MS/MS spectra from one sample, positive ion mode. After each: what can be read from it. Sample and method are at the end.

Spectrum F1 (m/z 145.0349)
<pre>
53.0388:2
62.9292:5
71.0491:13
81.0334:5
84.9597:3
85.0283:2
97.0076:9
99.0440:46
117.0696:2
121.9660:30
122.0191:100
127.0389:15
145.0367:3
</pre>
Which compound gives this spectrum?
Small ions: 99.0440 C5H7O2+, 71.0491 C4H7O+. Formula: undetermined. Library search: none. Retention time: 653 s.

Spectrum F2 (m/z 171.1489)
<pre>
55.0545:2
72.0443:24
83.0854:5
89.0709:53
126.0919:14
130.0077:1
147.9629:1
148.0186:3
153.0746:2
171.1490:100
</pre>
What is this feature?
Ion C9H19N2O+, likely [M+H]+ of C9H18N2O; structure open. Estimated probability 0.88. Retention time: 659 s.
Peak formulas, by exact mass: 171.1490 = C9H19N2O+ precursor; 126.0919 = C7H12NO+; 89.0709 = C3H9N2O+; 83.0854 = C6H11+; 72.0443 = C3H6NO+
Structure candidates for C9H18N2O [M+H]+, most likely first: 0.27 3-Cyclohexyl-1,1-dimethylurea, CN(C)C(=O)NC1CCCCC1; 0.73 not listed

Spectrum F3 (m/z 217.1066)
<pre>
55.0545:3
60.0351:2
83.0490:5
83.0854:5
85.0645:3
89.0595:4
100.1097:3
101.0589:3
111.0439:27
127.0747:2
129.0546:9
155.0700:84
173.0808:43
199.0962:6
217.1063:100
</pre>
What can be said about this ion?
Tentatively Lactone G (AA-DEG), O=C1CCCCC(=O)OCCOCCO1 or a related isomer (C10H16O5, [M+H]+). Estimated probability 0.62. Retention time: 655 s.
Peak formulas, by exact mass: 217.1063 = C10H17O5+ precursor; 199.0962 = C10H15O4+; 173.0808 = C8H13O4+; 155.0700 = C8H11O3+; 129.0546 = C6H9O3+; 111.0439 = C6H7O2+; 89.0595 = C4H9O2+; 83.0854 = C6H11+; 83.0490 = C5H7O+
Structure candidates for C10H16O5 [M+H]+, most likely first: 0.35 Lactone G (AA-DEG), O=C1CCCCC(=O)OCCOCCO1; 0.65 not listed

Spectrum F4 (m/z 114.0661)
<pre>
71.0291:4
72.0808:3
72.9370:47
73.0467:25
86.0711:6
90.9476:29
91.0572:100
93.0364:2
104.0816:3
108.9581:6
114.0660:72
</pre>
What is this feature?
Best ion formula, uncertain: C4H8N3O+. This spectrum alone may not be enough to confirm it. Much of the strong signal is not assigned to this ion. Retention time: 653 s.

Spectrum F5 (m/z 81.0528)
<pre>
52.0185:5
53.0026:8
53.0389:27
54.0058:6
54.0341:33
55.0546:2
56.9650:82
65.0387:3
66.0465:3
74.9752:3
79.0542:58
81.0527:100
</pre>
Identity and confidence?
Formula: undetermined. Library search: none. Retention time: 648 s.

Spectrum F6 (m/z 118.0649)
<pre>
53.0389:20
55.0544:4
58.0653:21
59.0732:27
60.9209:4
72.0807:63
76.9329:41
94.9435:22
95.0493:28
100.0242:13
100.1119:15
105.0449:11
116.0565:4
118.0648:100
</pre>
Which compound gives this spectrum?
Composition C8H8N+; not identified further. Retention time: 658 s.

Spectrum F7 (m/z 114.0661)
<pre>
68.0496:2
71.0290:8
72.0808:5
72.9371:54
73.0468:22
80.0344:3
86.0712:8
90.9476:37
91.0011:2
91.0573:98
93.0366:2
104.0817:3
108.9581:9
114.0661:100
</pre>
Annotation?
Best ion formula, uncertain: C4H8N3O+. This spectrum alone may not be enough to confirm it. Much of the strong signal is not assigned to this ion. Retention time: 659 s.

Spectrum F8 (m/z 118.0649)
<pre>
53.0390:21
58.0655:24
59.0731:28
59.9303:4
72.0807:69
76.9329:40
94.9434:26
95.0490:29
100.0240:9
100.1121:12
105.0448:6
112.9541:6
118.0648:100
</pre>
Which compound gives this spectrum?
Composition C8H8N+; not identified further. Retention time: 644 s.

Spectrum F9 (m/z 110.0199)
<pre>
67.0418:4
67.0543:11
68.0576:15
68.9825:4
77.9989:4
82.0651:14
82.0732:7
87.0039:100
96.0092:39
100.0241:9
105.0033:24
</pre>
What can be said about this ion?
Likely magnesium adduct ion: MgC2H4N3O+. This scan alone may not settle the call. Estimated probability 0.90. Retention time: 654 s.

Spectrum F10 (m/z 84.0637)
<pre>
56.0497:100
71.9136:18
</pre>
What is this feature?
Ion C4H7N2+, likely [M+H]+ of C4H6N2; structure open. The selected precursor is its M+1 isotope peak. Estimated probability 0.91. Retention time: 655 s.

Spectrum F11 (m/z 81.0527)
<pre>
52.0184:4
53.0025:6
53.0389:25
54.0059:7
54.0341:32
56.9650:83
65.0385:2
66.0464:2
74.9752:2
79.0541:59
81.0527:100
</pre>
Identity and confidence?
Formula: undetermined. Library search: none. Retention time: 655 s.

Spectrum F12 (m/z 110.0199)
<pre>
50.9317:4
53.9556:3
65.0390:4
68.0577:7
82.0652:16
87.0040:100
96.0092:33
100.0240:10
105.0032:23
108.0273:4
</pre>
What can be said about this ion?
Likely magnesium adduct ion: MgC2H4N3O+. This scan alone may not settle the call. Estimated probability 0.90. Retention time: 647 s.

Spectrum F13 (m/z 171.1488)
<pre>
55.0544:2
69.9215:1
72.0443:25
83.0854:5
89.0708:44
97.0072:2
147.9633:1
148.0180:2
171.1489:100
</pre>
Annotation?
Ion C9H19N2O+, likely [M+H]+ of C9H18N2O; structure open. Estimated probability 0.90. Retention time: 646 s.
Peak formulas, by exact mass: 171.1489 = C9H19N2O+ precursor; 89.0708 = C3H9N2O+; 83.0854 = C6H11+; 72.0443 = C3H6NO+; 55.0544 = C4H7+
Structure candidates for C9H18N2O [M+H]+, most likely first: 0.28 3-Cyclohexyl-1,1-dimethylurea, CN(C)C(=O)NC1CCCCC1; 0.72 not listed

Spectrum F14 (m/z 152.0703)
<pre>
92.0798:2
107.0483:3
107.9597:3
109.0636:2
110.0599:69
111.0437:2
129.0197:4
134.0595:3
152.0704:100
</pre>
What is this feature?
[M+H]+ of C8H9NO2, probably Acetaminophen, CC(=O)Nc1ccc(O)cc1. Estimated probability 0.72. Retention time: 646 s.
Peak formulas, by exact mass: 152.0704 = C8H10NO2+ precursor; 134.0595 = C8H8NO+; 110.0599 = C6H8NO+
Structure candidates for C8H9NO2 [M+H]+, most likely first: 0.72 Acetaminophen, CC(=O)Nc1ccc(O)cc1; 0.28 not listed

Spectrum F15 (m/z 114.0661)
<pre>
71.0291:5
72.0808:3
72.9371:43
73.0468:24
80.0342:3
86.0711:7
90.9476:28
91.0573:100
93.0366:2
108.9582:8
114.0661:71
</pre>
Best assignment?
Best ion formula, uncertain: C4H8N3O+. This spectrum alone may not be enough to confirm it. Much of the strong signal is not assigned to this ion. Retention time: 646 s.

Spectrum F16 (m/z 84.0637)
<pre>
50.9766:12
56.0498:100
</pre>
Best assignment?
Ion C4H7N2+, likely [M+H]+ of C4H6N2; structure open. The selected precursor is its M+1 isotope peak. Estimated probability 0.75. Retention time: 649 s.

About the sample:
Organism: Homo sapiens
Sample: method: LC-MS/MS positive, data-dependent MS2 setting IE2; material: plasma (reference material SRM 1950)
Title: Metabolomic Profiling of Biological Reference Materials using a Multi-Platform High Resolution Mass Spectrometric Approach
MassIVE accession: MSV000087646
